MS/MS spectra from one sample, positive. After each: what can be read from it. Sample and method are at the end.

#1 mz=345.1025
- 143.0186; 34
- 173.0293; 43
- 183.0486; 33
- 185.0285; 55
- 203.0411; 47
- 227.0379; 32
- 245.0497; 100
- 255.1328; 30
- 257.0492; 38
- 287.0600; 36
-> Precursor loses C6H10O5 to 183.0486. tR 0.2 min.

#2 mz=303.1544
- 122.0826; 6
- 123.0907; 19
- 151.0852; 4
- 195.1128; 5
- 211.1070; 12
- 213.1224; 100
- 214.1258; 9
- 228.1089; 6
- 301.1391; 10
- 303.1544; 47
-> Ion C13H23N2O6+, likely [M+H]+ of C13H22N2O6; structure open. Estimated probability 0.73. tR 0.2 min.
Annotated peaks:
- m/z 123.0907 C7H11N2+
- m/z 195.1128 C10H15N2O2+
- m/z 211.1070 C10H15N2O3+ (C3H8O3 lost)
- m/z 213.1224 C10H17N2O3+ (C3H6O3 lost)
- m/z 303.1544 C13H23N2O6+ precursor
Ranked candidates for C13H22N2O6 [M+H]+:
- CC(c1cnc(CC(O)C(O)CO)cn1)C(O)C(O)CO, p=5%
- Palythinol, COC1=C(NC(C)CO)CC(O)(CO)CC1=NCC(=O)O, p=3%
- COC1=C(NCC(C)O)CC(O)(CO)CC1=NCC(=O)O, p=3%
- something else, p=89%

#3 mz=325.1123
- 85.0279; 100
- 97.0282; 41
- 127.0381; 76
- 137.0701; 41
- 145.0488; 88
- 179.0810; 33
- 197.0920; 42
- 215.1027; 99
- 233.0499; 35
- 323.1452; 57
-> Composition C12H21O10+; not identified further. tR 0.3 min.

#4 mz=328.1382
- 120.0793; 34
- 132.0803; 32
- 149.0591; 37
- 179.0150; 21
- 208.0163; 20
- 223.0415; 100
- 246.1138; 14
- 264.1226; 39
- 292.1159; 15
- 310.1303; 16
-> Best ion formula, uncertain: C15H22NO7+. tR 0.6 min.

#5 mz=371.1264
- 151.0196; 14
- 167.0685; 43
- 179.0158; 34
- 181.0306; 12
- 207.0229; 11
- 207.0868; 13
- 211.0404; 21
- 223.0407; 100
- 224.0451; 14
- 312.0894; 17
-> Ion C16H23N2O6S+, likely [M+H]+ of C16H22N2O6S; structure open. Estimated probability 0.85. tR 0.7 min.
Annotated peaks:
- m/z 151.0196 C8H7OS+
- m/z 167.0685 C9H11O3+
- m/z 179.0158 C9H7O2S+
- m/z 181.0306 C9H9O2S+
- m/z 207.0868 C11H13NO3+•
- m/z 211.0404 C10H11O3S+
- m/z 223.0407 C11H11O3S+
- m/z 312.0894 C14H18NO5S+ (C2H5NO lost)

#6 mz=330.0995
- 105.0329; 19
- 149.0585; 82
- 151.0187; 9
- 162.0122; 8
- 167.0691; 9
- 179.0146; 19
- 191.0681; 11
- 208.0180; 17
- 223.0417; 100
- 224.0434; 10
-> Best ion formula, uncertain: C14H20NO6S+. A better scan would help confirm this. Estimated probability 0.86. tR 0.7 min.
Annotated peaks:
- m/z 105.0329 C7H5O+
- m/z 149.0585 C9H9O2+
- m/z 167.0691 C9H11O3+
- m/z 179.0146 C9H7O2S+
- m/z 191.0681 C11H11O3+
- m/z 208.0180 C10H8O3S+•
- m/z 223.0417 C11H11O3S+

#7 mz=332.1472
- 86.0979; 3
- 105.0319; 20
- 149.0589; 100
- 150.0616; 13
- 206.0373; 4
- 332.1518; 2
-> [M+NH4]+ of C18H18O5; probably Diethylene glycol dibenzoate, O=C(OCCOCCOC(=O)c1ccccc1)c1ccccc1 or a near isomer. Class: Benzene and substituted derivatives. Estimated probability 0.89. tR 0.9 min.
Annotated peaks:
- m/z 105.0319 C7H5O+
- m/z 149.0589 C9H9O2+
Ranked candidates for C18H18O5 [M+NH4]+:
- Diethylene glycol dibenzoate, O=C(OCCOCCOC(=O)c1ccccc1)c1ccccc1, p=49%
- something else, p=51%

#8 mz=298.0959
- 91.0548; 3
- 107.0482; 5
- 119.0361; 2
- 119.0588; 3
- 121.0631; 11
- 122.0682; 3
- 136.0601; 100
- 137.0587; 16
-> Tentatively 5'-methylthioadenosine, CSCC1OC(n2cnc3c(N)ncnc32)C(O)C1O or a related isomer (C11H15N5O3S, [M+H]+). Estimated probability 0.62. tR 0.9 min.
Annotated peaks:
- m/z 107.0482 C7H7O+
- m/z 136.0601 C5H6N5+
- m/z 137.0587 C8H9O2+
Ranked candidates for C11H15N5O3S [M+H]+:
- 5'-methylthioadenosine, CSCC1OC(n2cnc3c(N)ncnc32)C(O)C1O, p=23%
- CCSC1OC(n2cnc3c(N)ncnc32)C(O)C1O (in silico), p=3%
- something else, p=74%

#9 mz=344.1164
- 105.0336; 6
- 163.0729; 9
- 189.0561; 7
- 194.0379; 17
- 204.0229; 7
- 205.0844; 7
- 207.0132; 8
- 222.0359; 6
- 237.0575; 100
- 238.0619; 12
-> Reads as calcium adduct ion (CaC17H22NO4+). Estimated probability 0.51. tR 1.2 min.

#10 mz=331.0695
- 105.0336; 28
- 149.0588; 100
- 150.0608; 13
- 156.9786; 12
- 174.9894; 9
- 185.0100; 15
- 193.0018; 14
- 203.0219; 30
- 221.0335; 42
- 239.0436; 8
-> Reads as calcium adduct ion (CaC12H19O8+). Estimated probability 0.59. tR 1.6 min.

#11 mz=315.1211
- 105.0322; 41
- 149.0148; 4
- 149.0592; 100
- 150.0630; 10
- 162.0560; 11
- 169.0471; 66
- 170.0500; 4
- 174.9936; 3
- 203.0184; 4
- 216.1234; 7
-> Likely Diethylene glycol dibenzoate, O=C(OCCOCCOC(=O)c1ccccc1)c1ccccc1 (C18H18O5, [M+H]+). A better scan would help confirm this. Estimated probability 0.76. tR 1.7 min.
Annotated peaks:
- m/z 105.0322 C7H5O+ benzoyl
- m/z 149.0592 C9H9O2+ (piece *CCOC(=O)c1ccccc1)
Ranked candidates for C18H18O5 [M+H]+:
- Diethylene glycol dibenzoate, O=C(OCCOCCOC(=O)c1ccccc1)c1ccccc1, p=76%
- something else, p=24%

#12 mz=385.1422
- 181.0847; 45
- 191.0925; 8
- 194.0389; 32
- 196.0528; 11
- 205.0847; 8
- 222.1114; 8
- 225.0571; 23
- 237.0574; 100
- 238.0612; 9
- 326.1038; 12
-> Best ion formula, uncertain: C17H25N2O6S+. Estimated probability 0.72. tR 1.7 min.
Annotated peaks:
- m/z 181.0847 C10H13O3+
- m/z 194.0389 C10H10O2S+•
- m/z 205.0847 C12H13O3+
- m/z 222.1114 C12H16NO3+
- m/z 225.0571 C11H13O3S+
- m/z 237.0574 C12H13O3S+
- m/z 326.1038 C15H20NO5S+ (C2H5NO lost)

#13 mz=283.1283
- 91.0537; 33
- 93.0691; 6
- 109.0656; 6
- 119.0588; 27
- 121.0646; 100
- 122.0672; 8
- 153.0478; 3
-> Formula candidates: C13H19N2O5+, score 0.45. By mass alone: 121.0646 C8H9O+, 93.0691 C7H9+, 91.0537 C7H7+. Possible markers: 91.0537 (benzyl or tropylium). tR 1.9 min.

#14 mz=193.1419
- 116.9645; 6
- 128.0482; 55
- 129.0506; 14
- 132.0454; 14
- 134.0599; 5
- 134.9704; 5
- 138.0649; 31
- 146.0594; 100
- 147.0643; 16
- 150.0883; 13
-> No confident match or formula. tR 2.8 min.

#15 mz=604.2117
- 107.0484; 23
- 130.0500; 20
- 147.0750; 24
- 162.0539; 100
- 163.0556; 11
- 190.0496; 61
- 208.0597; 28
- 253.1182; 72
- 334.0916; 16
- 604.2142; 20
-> By mass alone: 147.0750 C5H11N2O3+, 130.0500 C5H8NO3+. tR 3.2 min.

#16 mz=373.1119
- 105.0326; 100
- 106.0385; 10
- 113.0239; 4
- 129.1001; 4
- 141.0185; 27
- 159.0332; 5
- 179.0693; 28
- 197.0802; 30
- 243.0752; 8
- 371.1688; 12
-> Tentatively O=C(OCC(O)COC1OC(C(=O)O)C(O)C(O)C1O)c1ccccc1 or a related isomer (C16H20O10, [M+H]+). Class: Organooxygen compounds. Estimated probability 0.60. tR 3.3 min.
Annotated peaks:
- m/z 105.0326 C7H5O+
- m/z 179.0693 C10H11O3+
- m/z 197.0802 C10H13O4+
Ranked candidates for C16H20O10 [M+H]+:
- O=C(OCC(O)COC1OC(C(=O)O)C(O)C(O)C1O)c1ccccc1, p=60%
- O=C(OCC(CO)OC1OC(C(=O)O)C(O)C(O)C1O)c1ccccc1 (in silico), p=7%
- something else, p=33%

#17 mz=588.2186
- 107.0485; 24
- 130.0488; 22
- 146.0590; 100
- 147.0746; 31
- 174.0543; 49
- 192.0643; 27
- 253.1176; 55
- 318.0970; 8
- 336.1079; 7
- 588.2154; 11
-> By mass alone: 147.0746 C5H11N2O3+, 130.0488 C5H8NO3+. tR 3.4 min.

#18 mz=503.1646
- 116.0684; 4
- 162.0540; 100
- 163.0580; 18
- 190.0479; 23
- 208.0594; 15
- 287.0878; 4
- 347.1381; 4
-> Best ion formula, uncertain: C27H28NaO8+. Another ion of the same compound would help confirm this. Some main peaks are unassigned, so the spectrum may be mixed. tR 3.4 min.

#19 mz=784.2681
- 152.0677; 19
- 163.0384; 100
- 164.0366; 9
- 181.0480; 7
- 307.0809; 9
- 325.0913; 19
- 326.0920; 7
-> Best ion formula, uncertain: C35H46NO19+. Estimated probability 0.64. tR 3.5 min.
Annotated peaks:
- m/z 163.0384 C9H7O3+
- m/z 181.0480 C9H9O4+
- m/z 307.0809 C15H15O7+
- m/z 325.0913 C15H17O8+

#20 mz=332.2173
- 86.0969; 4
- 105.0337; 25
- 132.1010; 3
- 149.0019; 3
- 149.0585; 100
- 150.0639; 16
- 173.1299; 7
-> Best ion formula, uncertain: C15H30N3O5+. A better scan would help confirm this. Estimated probability 0.83. tR 3.6 min.
Annotated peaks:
- m/z 105.0337 C7H5O+
- m/z 149.0585 C9H9O2+
Ranked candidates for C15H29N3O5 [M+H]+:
- Ser-Leu-Leu, CC(C)CC(NC(=O)C(CC(C)C)NC(=O)C(N)CO)C(=O)O, p=13%
- Ser-Ile-Ile, CCC(C)C(NC(=O)C(NC(=O)C(N)CO)C(C)CC)C(=O)O, p=12%
- Ser-Ile-Leu, CCC(C)C(NC(=O)C(N)CO)C(=O)NC(CC(C)C)C(=O)O, p=6%
- Ser-Leu-Ile, CCC(C)C(NC(=O)C(CC(C)C)NC(=O)C(N)CO)C(=O)O, p=5%
- Thr-Val-Ile, CCC(C)C(NC(=O)C(NC(=O)C(N)C(C)O)C(C)C)C(=O)O, p=3%
- something else, p=61%

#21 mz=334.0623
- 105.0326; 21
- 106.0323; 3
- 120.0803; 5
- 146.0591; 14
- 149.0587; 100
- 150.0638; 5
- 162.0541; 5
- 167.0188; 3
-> Formula candidates: C9H20NO8S2+, score 0.25. By mass alone: 120.0803 C8H10N+. tR 3.8 min.

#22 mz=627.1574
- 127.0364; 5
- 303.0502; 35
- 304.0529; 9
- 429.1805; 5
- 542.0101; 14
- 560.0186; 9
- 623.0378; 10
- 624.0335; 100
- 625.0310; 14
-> Best ion formula, uncertain: C27H31O17+. Some main peaks are unassigned, so the spectrum may be mixed. tR 3.8 min.

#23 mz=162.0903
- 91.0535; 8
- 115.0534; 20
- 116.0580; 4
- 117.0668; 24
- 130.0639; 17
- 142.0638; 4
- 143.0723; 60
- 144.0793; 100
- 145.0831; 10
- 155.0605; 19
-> Likely Indole-3-ethanol, OCCc1c[nH]c2ccccc12 (C10H11NO, [M+H]+). Class: Indoles and derivatives. Estimated probability 0.77. tR 3.9 min.
Annotated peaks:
- m/z 91.0535 C7H7+ (C3H5NO lost)
- m/z 115.0534 C9H7+ (CH5NO lost)
- m/z 130.0639 C9H8N+ indolylmethyl (quinolinium)
- m/z 143.0723 C10H9N+•
- m/z 144.0793 C10H10N+ (H2O lost)
Ranked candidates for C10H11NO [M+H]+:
- Indole-3-ethanol, OCCc1c[nH]c2ccccc12, p=77%
- something else, p=23%

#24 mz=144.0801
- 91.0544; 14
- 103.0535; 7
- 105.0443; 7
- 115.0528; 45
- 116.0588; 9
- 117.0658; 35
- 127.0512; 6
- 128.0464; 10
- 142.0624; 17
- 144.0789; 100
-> Best ion formula, uncertain: C10H10N+. Another ion of the same compound would help confirm this. tR 3.9 min.

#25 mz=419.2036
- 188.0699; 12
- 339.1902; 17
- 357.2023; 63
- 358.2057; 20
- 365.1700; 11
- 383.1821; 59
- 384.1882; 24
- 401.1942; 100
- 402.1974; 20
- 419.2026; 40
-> Best ion formula, uncertain: C21H32NaO7+. Estimated probability 0.77. tR 4.0 min.
Annotated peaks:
- m/z 339.1902 C20H28NaO3+ (CH4O4 lost)
- m/z 357.2023 C20H30NaO4+ (CH2O3 lost)
- m/z 419.2026 C21H32NaO7+ precursor

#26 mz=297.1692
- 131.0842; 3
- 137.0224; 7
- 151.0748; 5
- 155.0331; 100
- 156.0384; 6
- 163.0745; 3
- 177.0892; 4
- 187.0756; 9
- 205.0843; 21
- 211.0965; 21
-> Best ion formula, uncertain: C16H25O5+. Another ion of the same compound would help confirm this. Estimated probability 0.75. tR 4.3 min.
Annotated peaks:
- m/z 137.0224 C7H5O3+
- m/z 151.0748 C9H11O2+
- m/z 155.0331 C7H7O4+
- m/z 177.0892 C11H13O2+
- m/z 211.0965 C11H15O4+ (C5H10O lost)

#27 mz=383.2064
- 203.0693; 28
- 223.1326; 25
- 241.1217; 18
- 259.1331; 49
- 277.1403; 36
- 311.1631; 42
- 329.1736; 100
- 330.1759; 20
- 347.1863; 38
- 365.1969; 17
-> Ion C20H31O7+, likely [M+H]+ of C20H30O7; structure open. Estimated probability 0.80. tR 4.4 min.
Annotated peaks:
- m/z 203.0693 C12H11O3+
- m/z 223.1326 C13H19O3+
- m/z 277.1403 C16H21O4+
- m/z 311.1631 C20H23O3+ (H8O4 lost)
- m/z 329.1736 C20H25O4+ (3 H2O lost)

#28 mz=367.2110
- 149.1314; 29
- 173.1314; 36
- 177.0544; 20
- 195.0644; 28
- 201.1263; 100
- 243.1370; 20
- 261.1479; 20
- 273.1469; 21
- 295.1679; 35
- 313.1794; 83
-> Ion C20H31O6+, likely [M+H]+ of C20H30O6; structure open. Estimated probability 0.88. tR 4.5 min.
Annotated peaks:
- m/z 149.1314 C11H17+
- m/z 173.1314 C13H17+
- m/z 177.0544 C10H9O3+
- m/z 195.0644 C10H11O4+
- m/z 201.1263 C14H17O+
- m/z 261.1479 C16H21O3+
- m/z 273.1469 C17H21O3+ (C3H10O3 lost)
- m/z 295.1679 C20H23O2+ (H8O4 lost)
- m/z 313.1794 C20H25O3+ (3 H2O lost)
Ranked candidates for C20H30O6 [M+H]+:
- CCCCCC(O)C=CC1C(O)CC2OC(=CCCCC(=O)O)C(=O)C21, p=11%
- CC(C)C(=O)C1=C(O)C2(O)C(CC3C(C)(C)C(C(C)(C)O)CC32O)C1=O, p=4%
- something else, p=85%

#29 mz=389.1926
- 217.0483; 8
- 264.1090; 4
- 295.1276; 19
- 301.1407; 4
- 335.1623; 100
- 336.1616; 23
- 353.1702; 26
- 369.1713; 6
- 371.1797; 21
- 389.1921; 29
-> Best ion formula, uncertain: C20H30NaO6+. Another ion of the same compound would help confirm this. tR 4.5 min.

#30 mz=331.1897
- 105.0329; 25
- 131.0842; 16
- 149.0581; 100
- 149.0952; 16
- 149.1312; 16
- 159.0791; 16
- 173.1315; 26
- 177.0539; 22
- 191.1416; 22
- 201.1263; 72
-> Ion C20H27O4+, likely [M+H]+ of C20H26O4; structure open. Estimated probability 0.70. tR 4.5 min.
Annotated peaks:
- m/z 105.0329 C7H5O+
- m/z 131.0842 C10H11+
- m/z 149.0581 C9H9O2+
- m/z 149.0952 C10H13O+
- m/z 149.1312 C11H17+
- m/z 159.0791 C11H11O+
- m/z 173.1315 C13H17+
- m/z 177.0539 C10H9O3+
- m/z 191.1416 C13H19O+
- m/z 201.1263 C14H17O+

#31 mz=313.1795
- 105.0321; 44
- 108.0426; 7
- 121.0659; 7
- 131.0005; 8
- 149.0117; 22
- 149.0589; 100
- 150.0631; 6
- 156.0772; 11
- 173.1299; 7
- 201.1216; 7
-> Ion C20H25O3+, likely [M+H]+ of C20H24O3; structure open. Estimated probability 0.72. tR 4.5 min.
Annotated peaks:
- m/z 105.0321 C7H5O+
- m/z 149.0589 C9H9O2+

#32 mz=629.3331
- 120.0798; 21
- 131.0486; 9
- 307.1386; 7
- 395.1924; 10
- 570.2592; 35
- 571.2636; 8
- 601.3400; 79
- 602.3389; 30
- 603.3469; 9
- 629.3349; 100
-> By mass alone: 120.0798 C8H10N+. Possible markers: 120.0798 (phenylalanine immonium). tR 4.6 min.

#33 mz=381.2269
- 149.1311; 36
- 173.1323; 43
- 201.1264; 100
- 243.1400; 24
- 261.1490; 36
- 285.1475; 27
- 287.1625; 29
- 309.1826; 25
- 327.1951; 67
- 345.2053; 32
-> Best ion formula, uncertain: C21H33O6+. Estimated probability 0.53. tR 4.8 min.
Annotated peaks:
- m/z 149.1311 C11H17+
- m/z 173.1323 C13H17+
- m/z 201.1264 C14H17O+
- m/z 285.1475 C18H21O3+ (C3H12O3 lost)
- m/z 287.1625 C18H23O3+ (C3H10O3 lost)
- m/z 309.1826 C21H25O2+ (H8O4 lost)
- m/z 327.1951 C21H27O3+ (3 H2O lost)
- m/z 345.2053 C21H29O4+ (2 H2O lost)

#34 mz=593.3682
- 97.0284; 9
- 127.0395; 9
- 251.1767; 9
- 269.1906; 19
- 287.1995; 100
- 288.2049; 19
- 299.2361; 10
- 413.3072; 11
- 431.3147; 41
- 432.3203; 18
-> Ion C33H53O9+, likely [M+H]+ of C33H52O9; structure open. Class: Steroids and steroid derivatives. Estimated probability 0.72. tR 4.9 min.
Annotated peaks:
- m/z 97.0284 C5H5O2+
- m/z 251.1767 C19H23+
- m/z 287.1995 C19H27O2+
- m/z 299.2361 C21H31O+
- m/z 431.3147 C27H43O4+

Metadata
Source given for the study: food metagenome
Mass spectrometer: maXis
Study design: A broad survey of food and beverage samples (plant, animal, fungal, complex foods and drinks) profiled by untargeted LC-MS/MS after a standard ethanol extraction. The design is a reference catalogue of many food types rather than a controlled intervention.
Setting: liquid
Food category: beverage_alcoholic
Extract: ethanol-water (9:1)
Material: beverage
Method: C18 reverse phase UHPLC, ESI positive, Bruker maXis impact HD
Title: GFOP - Food - Beverage - Data set 1
Tags: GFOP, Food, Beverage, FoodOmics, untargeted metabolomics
